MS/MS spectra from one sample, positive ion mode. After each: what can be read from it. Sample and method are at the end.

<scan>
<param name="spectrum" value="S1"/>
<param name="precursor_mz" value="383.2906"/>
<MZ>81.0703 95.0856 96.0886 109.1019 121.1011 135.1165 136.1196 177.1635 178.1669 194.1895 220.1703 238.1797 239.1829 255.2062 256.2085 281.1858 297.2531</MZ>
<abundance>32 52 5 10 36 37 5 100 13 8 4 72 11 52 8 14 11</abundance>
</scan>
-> Tentatively CC(C)OC(=O)NC1CCC(CC2CCC(NC(=O)OC(C)C)CC2)CC1 (C21H38N2O4, [M+H]+). tR 439 s.
Chance of each structure for C21H38N2O4 [M+H]+: CC(C)OC(=O)NC1CCC(CC2CCC(NC(=O)OC(C)C)CC2)CC1 (57%); CCCOC(=O)NC1CCC(CC2CCC(NC(=O)OCCC)CC2)CC1 (6%); none of these (37%)

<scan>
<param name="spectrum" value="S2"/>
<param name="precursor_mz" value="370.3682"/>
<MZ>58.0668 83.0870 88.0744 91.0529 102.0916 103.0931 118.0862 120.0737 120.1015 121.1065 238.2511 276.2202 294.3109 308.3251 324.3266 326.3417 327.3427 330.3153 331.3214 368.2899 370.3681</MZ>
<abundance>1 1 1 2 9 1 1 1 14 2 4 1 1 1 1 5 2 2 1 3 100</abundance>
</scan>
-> Tentatively bis(2-hydroxyethyl)-methyl-[(Z)-octadec-9-enyl]azanium, CCCCCCCCC=CCCCCCCCC[N+](C)(CCO)CCO or a related isomer (C23H48NO2, [M]+). tR 441 s.
Chance of each structure for C23H48NO2 [M]+: bis(2-hydroxyethyl)-methyl-[(Z)-octadec-9-enyl]azanium, CCCCCCCCC=CCCCCCCCC[N+](C)(CCO)CCO (55%); none of these (45%)

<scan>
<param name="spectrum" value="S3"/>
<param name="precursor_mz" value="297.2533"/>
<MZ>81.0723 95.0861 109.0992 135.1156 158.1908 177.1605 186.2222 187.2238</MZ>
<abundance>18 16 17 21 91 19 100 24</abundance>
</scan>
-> Low-mass fragments fit 158.1908 C10H24N+, 95.0861 C7H11+. Formula candidates: C17H33N2O2+, score 0.57. The first would be C17H32N2O2 as [M+H]+. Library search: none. tR 440 s.

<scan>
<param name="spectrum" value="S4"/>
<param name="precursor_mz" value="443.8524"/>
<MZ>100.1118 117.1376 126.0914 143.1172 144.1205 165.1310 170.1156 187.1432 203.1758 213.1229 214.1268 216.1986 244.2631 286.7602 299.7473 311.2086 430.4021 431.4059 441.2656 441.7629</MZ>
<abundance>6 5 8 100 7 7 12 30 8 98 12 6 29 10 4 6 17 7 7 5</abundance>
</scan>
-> Low-mass fragments fit 126.0914 C7H12NO+, 100.1118 C6H14N+. No confident formula. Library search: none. tR 454 s.

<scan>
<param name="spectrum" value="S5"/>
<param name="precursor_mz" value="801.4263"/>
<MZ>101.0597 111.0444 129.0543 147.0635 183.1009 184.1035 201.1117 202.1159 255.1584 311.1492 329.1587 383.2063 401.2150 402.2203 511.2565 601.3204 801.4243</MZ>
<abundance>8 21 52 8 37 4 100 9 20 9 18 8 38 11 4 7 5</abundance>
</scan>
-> Tentative composition C40H65O16+. tR 462 s.
Chance of each structure: (AA-BD)2 cylic, O=C1CCCCC(=O)OCCCCOC(=O)CCCCC(=O)OCCCCO1 as [2M+H]+ (17%); O=C1CCCCC(=O)OCCCCOC(=O)CCCCC(=O)OCCCCOC(=O)CCCCC(=O)OCCCCOC(=O)CCCCC(=O)OCCCCO1 as [M+H]+ (11%); CC1COC(=O)CCCCC(=O)OCC(C)COC(=O)CCCCC(=O)OC1 as [2M+H]+ (in silico) (3%); CC1OC(=O)CCCCC(=O)OC(C)C(C)OC(=O)CCCCC(=O)OC1C as [2M+H]+ (in silico) (3%); none of these (66%)

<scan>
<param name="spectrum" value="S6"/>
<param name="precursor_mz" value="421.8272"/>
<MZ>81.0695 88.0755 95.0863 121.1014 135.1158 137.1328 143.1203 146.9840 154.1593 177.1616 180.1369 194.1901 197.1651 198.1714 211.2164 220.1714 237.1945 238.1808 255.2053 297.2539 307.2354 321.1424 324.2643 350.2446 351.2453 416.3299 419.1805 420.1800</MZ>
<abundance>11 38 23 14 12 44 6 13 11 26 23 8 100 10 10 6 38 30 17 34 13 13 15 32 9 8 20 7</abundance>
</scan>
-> Low-mass fragments fit 137.1328 C10H17+, 95.0863 C7H11+, 88.0755 C4H10NO+. No confident formula. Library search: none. tR 440 s.

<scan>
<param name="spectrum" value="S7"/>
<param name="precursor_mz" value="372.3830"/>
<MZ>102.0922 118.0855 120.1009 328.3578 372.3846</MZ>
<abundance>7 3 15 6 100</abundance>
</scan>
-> Composition C23H50NO2+; not identified further. tR 470 s.
Chance of each structure for C23H50NO2 [M]+: bis(2-hydroxyethyl)-methyl-octadecylazanium, CCCCCCCCCCCCCCCCCC[N+](C)(CCO)CCO (30%); 2,3-dihydroxypropyl-dimethyl-octadecylazanium, CCCCCCCCCCCCCCCCCC[N+](C)(C)CC(O)CO (4%); none of these (66%)

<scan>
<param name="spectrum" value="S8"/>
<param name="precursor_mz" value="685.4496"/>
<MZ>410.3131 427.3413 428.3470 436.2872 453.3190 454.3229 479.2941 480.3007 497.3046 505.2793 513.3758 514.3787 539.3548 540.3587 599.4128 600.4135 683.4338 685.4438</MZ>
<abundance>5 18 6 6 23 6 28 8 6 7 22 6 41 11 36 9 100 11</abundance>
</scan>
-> No confident formula. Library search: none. tR 453 s.

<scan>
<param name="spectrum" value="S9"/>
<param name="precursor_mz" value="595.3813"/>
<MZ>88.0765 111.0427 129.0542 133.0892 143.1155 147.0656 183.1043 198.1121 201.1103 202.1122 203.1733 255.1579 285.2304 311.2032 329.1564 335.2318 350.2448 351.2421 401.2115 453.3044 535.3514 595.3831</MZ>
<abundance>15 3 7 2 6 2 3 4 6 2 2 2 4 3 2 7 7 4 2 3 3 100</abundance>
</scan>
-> Tentative composition C31H56NaO9+. This ion alone may not settle the call. tR 464 s.

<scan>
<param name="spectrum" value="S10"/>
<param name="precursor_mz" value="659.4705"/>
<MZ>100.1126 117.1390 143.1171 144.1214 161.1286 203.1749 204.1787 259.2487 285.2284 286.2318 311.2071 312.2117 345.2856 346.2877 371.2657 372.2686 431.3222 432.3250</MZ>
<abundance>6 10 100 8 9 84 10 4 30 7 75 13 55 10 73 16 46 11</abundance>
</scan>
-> C32H63N6O8+; most likely C32H62N6O8 as [M+H]+. No structure assigned. Likely class: Organic carbonic acids and derivatives. tR 431 s.
Chance of each structure for C32H62N6O8 [M+H]+: CC(C)OC(=O)NCCCCCCNC(=O)N(CCCCCCNC(=O)OC(C)C)C(=O)NCCCCCCNC(=O)OC(C)C (in silico) (21%); none of these (79%)

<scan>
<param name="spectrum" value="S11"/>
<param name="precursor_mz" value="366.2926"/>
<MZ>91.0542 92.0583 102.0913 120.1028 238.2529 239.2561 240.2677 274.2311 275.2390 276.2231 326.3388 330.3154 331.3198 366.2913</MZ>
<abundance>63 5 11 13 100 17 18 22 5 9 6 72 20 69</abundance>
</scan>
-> Mass differences fit HCl to 330.3154. Low-mass fragments fit 91.0542 C7H7+. No confident formula. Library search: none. tR 441 s.

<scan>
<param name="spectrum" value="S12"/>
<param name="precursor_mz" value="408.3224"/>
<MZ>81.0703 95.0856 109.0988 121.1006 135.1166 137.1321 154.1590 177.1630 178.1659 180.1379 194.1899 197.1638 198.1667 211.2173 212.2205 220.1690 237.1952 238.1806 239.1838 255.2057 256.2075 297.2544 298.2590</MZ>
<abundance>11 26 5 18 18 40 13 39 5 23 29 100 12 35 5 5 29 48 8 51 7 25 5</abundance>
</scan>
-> Tentative composition C23H42N3O3+. tR 485 s.

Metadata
Source given for the study: food metagenome
Mass spectrometer: maXis
Material: Wheat_raw
Method: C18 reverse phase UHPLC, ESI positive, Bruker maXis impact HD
Food category: food_source_plant
Setting: solid material, frozen
Extract: ethanol-water (19:1)
Dataset: GFOP - Food - Beverage - Data set 1
